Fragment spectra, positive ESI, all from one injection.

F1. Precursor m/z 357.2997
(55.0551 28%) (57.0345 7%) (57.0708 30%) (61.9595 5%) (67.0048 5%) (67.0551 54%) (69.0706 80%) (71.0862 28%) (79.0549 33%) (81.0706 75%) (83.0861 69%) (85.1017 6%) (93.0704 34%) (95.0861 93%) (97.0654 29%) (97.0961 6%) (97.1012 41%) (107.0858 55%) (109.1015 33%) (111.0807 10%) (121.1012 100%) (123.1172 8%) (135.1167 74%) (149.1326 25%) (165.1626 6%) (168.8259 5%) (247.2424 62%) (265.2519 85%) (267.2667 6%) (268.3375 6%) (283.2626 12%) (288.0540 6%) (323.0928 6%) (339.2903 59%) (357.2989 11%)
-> Precursor loses H2O to 339.2903. Tentatively the lipid MG 18:1 (C21H40O4, [M+H]+). Collision energy 27.5.

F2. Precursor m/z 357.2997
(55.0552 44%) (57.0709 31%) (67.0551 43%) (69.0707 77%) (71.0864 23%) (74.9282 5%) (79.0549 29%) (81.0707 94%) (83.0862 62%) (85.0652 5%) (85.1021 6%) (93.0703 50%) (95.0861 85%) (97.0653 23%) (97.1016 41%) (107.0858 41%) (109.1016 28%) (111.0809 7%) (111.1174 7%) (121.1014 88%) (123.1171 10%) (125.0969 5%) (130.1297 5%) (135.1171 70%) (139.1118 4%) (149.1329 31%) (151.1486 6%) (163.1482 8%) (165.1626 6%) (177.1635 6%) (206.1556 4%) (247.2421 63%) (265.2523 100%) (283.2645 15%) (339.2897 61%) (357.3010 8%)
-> Precursor loses H2O to 339.2897. Tentatively the lipid MG 18:1 (C21H40O4, [M+H]+). Collision energy 27.5.

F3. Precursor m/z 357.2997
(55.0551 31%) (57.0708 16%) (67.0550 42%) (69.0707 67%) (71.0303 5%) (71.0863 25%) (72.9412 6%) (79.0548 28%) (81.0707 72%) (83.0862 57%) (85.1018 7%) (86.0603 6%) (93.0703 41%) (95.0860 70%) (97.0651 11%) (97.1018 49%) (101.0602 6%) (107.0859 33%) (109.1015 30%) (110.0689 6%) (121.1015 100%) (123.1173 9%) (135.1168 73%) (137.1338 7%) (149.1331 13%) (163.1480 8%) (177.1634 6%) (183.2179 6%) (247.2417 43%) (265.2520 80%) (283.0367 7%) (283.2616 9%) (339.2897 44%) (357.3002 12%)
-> Precursor loses H2O to 339.2897. Tentatively the lipid MG 18:1 (C21H40O4, [M+H]+). Collision energy 27.5.

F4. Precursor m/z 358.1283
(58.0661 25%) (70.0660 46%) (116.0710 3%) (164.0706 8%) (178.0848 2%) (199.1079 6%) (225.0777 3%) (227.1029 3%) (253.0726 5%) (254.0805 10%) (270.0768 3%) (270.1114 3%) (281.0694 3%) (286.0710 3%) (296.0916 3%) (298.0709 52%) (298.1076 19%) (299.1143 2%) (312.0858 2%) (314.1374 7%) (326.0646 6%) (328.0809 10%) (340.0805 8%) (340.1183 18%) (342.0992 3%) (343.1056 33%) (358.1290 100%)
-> Precursor loses H2O to 340.1183, C2H4O2 to 298.1076. Ion formula probably C19H20NO6+. Collision energy 27.5.

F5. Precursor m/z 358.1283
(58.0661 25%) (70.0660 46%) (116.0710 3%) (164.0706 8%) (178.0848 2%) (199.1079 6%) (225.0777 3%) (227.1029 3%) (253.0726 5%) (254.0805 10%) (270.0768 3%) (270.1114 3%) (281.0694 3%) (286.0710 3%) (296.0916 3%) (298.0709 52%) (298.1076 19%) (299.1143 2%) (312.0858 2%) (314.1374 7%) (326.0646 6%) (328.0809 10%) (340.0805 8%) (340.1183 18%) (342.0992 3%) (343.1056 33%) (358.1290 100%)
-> Precursor loses H2O to 340.1183, C2H4O2 to 298.1076. Ion formula probably C19H20NO6+. Collision energy 27.5.

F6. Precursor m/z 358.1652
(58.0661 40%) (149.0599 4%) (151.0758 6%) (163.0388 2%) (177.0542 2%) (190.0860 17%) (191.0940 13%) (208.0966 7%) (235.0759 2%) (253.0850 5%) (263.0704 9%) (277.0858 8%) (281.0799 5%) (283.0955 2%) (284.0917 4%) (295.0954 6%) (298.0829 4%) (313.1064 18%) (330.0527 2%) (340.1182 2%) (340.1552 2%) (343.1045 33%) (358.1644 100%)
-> Ion formula probably C20H24NO5+. Collision energy 27.5.

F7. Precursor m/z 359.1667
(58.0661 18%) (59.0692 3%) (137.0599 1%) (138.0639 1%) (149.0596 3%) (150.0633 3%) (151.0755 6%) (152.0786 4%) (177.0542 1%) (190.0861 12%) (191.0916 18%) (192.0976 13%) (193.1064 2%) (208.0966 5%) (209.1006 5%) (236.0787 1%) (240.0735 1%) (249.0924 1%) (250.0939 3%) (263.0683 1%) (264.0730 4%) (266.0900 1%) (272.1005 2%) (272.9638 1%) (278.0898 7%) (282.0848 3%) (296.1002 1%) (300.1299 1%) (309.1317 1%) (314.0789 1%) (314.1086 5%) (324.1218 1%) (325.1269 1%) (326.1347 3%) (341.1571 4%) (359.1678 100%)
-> Precursor loses H2O to 341.1571, C2H7N to 314.1086. Collision energy 27.5.

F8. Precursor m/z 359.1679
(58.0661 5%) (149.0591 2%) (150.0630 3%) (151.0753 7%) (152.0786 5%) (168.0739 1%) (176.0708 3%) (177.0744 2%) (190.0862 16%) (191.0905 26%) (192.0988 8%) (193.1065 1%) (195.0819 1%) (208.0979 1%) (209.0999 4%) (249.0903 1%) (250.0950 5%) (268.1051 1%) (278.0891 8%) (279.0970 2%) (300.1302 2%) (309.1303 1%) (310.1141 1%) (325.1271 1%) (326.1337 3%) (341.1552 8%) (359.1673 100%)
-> Not annotated. Collision energy 27.5.

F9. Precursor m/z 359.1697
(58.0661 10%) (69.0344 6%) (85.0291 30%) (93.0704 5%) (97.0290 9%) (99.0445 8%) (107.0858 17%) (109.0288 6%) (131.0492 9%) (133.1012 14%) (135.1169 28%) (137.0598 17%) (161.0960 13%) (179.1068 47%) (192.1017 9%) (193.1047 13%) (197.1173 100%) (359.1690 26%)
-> Precursor loses C6H10O5 to 197.1173, C6H12O6 to 179.1068. Tentatively CC1(C)CC(OC2OC(CO)C(O)C(O)C2O)CC2(C)OC(=O)C=C12 or a related isomer (C17H26O8, [M+H]+). Collision energy 27.5.
Possible structures for C17H26O8 [M+H]+ (probability): CC1(C)CC(OC2OC(CO)C(O)C(O)C2O)CC2(C)OC(=O)C=C12: 0.59; other: 0.41

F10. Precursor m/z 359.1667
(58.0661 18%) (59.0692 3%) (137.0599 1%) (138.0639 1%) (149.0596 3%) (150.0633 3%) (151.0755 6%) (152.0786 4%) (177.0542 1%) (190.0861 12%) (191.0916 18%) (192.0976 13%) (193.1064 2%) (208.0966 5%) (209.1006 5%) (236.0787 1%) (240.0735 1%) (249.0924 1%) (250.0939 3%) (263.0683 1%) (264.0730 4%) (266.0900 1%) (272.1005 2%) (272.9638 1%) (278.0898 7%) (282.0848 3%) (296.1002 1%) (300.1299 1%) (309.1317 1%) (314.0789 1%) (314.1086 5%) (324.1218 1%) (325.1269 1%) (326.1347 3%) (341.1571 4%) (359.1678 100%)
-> Precursor loses H2O to 341.1571, C2H7N to 314.1086. Collision energy 27.5.

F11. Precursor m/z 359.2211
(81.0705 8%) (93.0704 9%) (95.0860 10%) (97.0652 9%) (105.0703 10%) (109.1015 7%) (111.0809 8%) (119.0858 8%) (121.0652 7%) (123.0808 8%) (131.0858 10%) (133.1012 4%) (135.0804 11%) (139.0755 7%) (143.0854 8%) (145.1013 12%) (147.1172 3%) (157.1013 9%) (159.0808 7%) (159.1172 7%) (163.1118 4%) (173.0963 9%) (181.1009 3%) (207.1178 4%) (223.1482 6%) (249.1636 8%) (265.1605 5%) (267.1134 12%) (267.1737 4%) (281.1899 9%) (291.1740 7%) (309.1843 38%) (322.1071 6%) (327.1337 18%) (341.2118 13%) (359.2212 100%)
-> Precursor loses H2O to 341.2118. C22H31O4+; most likely C22H30O4 as [M+H]+. No structure assigned. Collision energy 27.5.
Possible structures (probability): Canrenoic acid, CC12CCC(=O)C=C1C=CC1C2CCC2(C)C1CCC2(O)CCC(=O)O as [M+H]+: 0.13; COCC(=O)C1(O)CCC2C3CC=C4CC(=O)CCC4(C)C3C(O)CC21C as [M+H-H2O]+: 0.05; COC1CC2C3C=CC4=CC(=O)CCC4(C)C3CC(O)C2(C)C1C(C)=O as [M+H]+: 0.04; other: 0.78

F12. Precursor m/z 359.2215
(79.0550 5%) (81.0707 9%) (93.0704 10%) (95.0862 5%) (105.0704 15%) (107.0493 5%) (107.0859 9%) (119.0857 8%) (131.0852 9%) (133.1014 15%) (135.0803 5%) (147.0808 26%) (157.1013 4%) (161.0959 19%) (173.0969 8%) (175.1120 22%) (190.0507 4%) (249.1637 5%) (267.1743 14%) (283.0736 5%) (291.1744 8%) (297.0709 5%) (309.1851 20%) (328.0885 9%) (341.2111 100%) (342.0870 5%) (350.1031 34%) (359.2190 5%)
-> Precursor loses H2O to 341.2111. Likely Canrenoic acid, CC12CCC(=O)C=C1C=CC1C2CCC2(C)C1CCC2(O)CCC(=O)O or a close isomer (C22H30O4, [M+H]+). Collision energy 27.5.
Possible structures for C22H30O4 [M+H]+ (probability): Canrenoic acid, CC12CCC(=O)C=C1C=CC1C2CCC2(C)C1CCC2(O)CCC(=O)O: 0.43; COC1CC2C3C=CC4=CC(=O)CCC4(C)C3CC(O)C2(C)C1C(C)=O: 0.12; COC1=CC2=CCC3C(C(=O)CC4(C)C3CCC4(O)C(C)=O)C2(C)CC1: 0.08; COC1=CC2=CCC3C(CCC4(C)C3CCC4(O)C=CC(=O)O)C2CC1: 0.07; other: 0.30

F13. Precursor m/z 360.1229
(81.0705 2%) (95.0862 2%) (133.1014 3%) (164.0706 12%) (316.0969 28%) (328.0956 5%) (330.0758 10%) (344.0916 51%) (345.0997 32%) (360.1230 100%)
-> Ion formula probably C22H18NO4+. Collision energy 27.5.
Possible structures for C22H18NO4 [M]+ (probability): COc1ccc2c(c[n+]3c4c2ccc2c5c(cc(c24)CC3)OCO5)c1OC: 0.14; other: 0.86

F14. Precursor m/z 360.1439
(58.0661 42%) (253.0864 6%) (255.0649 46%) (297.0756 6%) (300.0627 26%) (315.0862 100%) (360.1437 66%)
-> Precursor loses C2H7N to 315.0862. Ion formula probably C19H22NO6+. Collision energy 27.5.
Possible structures for C19H21NO6 [M+H]+ (probability): COc1cc(CCN(C)C)c2ccc3c(c2c1O)C(=O)OC3CC(=O)O (in silico): 0.12; other: 0.88

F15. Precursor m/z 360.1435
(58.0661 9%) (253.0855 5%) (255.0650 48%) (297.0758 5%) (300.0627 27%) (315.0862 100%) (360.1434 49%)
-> Precursor loses C2H7N to 315.0862. Ion formula probably C19H22NO6+. Collision energy 27.5.

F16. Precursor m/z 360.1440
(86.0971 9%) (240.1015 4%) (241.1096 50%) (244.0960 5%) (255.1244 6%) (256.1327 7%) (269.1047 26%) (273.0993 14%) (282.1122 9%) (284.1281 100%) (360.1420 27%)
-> C19H22NO6+; most likely C19H21NO6 as [M+H]+. No structure assigned. Collision energy 27.5.

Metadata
Source given for the study: Coptis chinensis
Instrument: Q Exactive
Dataset: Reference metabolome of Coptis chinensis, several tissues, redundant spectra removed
